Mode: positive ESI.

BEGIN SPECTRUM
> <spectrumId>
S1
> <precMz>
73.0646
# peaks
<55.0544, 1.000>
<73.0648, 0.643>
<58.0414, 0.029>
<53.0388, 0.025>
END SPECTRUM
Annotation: Likely formula C4H8O ([M+H]+, ion C4H9O+). Class: Organooxygen compounds. Retention time: 15.1 min.
Assigned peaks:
55.0544 = C4H7+ (H2O lost)
73.0648 = C4H9O+ (precursor)
Ranked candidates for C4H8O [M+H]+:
0.47 Butanone, CCC(C)=O
0.11 2-methylpropanal, CC(C)C=O
0.42 none of these

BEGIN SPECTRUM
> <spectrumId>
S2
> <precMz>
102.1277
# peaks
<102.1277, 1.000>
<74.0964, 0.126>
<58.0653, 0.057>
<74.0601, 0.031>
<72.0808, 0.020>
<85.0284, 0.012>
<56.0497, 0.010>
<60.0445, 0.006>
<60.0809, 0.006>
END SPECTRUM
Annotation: [M+H]+ of C6H15N, probably Triethylamine, CCN(CC)CC. Class: Organonitrogen compounds. Retention time: 15.1 min.
Assigned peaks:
58.0653 = C3H8N+ (C3H8 lost)
60.0809 = C3H10N+ (C3H6 lost)
72.0808 = C4H10N+ (C2H6 lost)
74.0964 = C4H12N+ (C2H4 lost)
102.1277 = C6H16N+ (precursor)
Ranked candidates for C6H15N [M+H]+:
0.76 Triethylamine, CCN(CC)CC
0.24 none of these

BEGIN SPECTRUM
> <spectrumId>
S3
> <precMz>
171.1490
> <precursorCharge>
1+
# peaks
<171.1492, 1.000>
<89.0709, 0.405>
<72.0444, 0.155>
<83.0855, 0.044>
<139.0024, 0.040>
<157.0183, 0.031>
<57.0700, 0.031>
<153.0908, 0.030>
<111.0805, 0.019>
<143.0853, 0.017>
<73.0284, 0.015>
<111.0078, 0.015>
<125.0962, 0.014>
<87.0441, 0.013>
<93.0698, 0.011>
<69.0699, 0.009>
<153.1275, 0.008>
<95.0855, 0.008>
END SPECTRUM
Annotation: Tentatively 3-Cyclohexyl-1,1-dimethylurea, CN(C)C(=O)NC1CCCCC1 (C9H18N2O, [M+H]+). Retention time: 15.2 min.
Assigned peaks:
57.0700 = C4H9+
72.0444 = C3H6NO+ (C6H13N lost)
83.0855 = C6H11+ (C3H8N2O lost)
89.0709 = C3H9N2O+ (C6H10 lost)
111.0805 = C7H11O+ (C2H8N2 lost)
171.1492 = C9H19N2O+ (precursor)
Ranked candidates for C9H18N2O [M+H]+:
0.64 3-Cyclohexyl-1,1-dimethylurea, CN(C)C(=O)NC1CCCCC1
0.36 none of these

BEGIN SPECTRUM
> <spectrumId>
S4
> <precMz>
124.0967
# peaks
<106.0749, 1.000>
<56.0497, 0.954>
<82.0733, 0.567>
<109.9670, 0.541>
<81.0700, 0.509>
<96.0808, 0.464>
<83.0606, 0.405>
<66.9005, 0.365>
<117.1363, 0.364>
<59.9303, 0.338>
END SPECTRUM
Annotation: Tentative composition C4H14NO3+. A better scan would help confirm this. Retention time: 15.2 min.

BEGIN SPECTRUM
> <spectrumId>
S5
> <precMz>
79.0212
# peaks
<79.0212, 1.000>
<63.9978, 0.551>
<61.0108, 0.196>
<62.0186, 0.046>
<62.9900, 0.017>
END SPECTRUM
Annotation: [M+H]+ of C2H6OS: Dimethyl sulfoxide, C[S+](C)[O-]. Retention time: 15.2 min.
Assigned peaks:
61.0108 = C2H5S+ (H2O lost)
79.0212 = C2H7OS+ (precursor)
Ranked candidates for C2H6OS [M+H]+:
0.90 Dimethyl sulfoxide, C[S+](C)[O-]
0.10 none of these

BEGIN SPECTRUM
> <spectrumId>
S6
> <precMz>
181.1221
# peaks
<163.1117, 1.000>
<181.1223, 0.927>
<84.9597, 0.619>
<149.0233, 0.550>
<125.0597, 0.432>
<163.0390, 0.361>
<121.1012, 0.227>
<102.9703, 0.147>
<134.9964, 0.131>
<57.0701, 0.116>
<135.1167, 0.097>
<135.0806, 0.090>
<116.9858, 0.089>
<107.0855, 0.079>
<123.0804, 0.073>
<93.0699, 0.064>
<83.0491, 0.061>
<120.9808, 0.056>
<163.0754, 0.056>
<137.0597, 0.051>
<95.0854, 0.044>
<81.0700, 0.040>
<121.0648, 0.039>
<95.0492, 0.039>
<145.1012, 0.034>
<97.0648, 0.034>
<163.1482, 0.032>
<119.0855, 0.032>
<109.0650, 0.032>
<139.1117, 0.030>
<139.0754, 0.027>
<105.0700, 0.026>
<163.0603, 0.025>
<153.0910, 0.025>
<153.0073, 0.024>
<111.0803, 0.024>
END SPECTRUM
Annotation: Likely formula C11H16O2 ([M+H]+, ion C11H17O2+). Retention time: 15.1 min.

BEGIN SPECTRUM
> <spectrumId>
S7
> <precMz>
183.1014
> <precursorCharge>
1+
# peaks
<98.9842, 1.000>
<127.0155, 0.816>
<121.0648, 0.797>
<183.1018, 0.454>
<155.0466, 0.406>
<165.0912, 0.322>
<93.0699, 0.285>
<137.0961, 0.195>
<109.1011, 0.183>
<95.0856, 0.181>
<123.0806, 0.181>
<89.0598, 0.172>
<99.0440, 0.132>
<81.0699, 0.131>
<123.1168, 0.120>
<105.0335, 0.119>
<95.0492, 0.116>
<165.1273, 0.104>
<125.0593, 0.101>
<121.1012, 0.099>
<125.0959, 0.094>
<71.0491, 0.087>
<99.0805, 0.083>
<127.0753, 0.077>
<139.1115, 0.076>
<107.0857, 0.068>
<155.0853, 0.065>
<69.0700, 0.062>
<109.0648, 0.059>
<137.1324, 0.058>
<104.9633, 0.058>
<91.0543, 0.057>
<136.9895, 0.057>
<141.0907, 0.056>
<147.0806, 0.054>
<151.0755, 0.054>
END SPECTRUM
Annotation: Likely formula C10H14O3 ([M+H]+, ion C10H15O3+). Retention time: 15.2 min.
Assigned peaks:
69.0700 = C5H9+
71.0491 = C4H7O+
81.0699 = C6H9+
89.0598 = C4H9O2+ (C6H6O lost)
91.0543 = C7H7+ (C3H8O3 lost)
93.0699 = C7H9+ (C3H6O3 lost)
95.0492 = C6H7O+ (C4H8O2 lost)
95.0856 = C7H11+ (C3H4O3 lost)
99.0440 = C5H7O2+ (C5H8O lost)
99.0805 = C6H11O+ (C4H4O2 lost)
105.0335 = C7H5O+ (C3H10O2 lost)
107.0857 = C8H11+ (C2H4O3 lost)
109.0648 = C7H9O+ (C3H6O2 lost)
109.1011 = C8H13+ (C2H2O3 lost)
121.0648 = C8H9O+ (C2H6O2 lost)
121.1012 = C9H13+ (CH2O3 lost)
123.0806 = C8H11O+ (C2H4O2 lost)
125.0593 = C7H9O2+ (C3H6O lost)
125.0959 = C8H13O+ (C2H2O2 lost)
127.0753 = C7H11O2+ (C3H4O lost)
137.0961 = C9H13O+ (CH2O2 lost)
139.1115 = C9H15O+ (CO2 lost)
141.0907 = C8H13O2+ (C2H2O lost)
147.0806 = C10H11O+ (2 H2O lost)
151.0755 = C9H11O2+ (CH4O lost)
165.0912 = C10H13O2+ (H2O lost)
183.1018 = C10H15O3+ (precursor)

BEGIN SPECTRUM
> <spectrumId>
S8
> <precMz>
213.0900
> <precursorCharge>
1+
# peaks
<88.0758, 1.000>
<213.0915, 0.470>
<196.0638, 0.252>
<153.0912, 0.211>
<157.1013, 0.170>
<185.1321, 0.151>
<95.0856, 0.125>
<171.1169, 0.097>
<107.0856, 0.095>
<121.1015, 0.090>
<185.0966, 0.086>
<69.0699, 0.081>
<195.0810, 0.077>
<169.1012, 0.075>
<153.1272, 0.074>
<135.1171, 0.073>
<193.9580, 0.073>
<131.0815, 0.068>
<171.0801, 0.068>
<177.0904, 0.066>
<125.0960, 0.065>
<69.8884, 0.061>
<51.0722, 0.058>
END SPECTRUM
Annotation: Precursor loses NH3 to 196.0638. Small ions: 169.1012 C13H13+, 157.1013 C12H13+, 135.1171 C10H15+, 121.1015 C9H13+, 107.0856 C8H11+, 95.0856 C7H11+, 88.0758 C4H10NO+, 69.0699 C5H9+. Retention time: 15.1 min.

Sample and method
Acquired on: Q Exactive HF
Setting: river, Luxembourg monitoring
Method: LC-HRMS Q Exactive HF, positive mode
Extract: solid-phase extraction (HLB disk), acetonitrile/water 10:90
Material: river surface water
Dataset: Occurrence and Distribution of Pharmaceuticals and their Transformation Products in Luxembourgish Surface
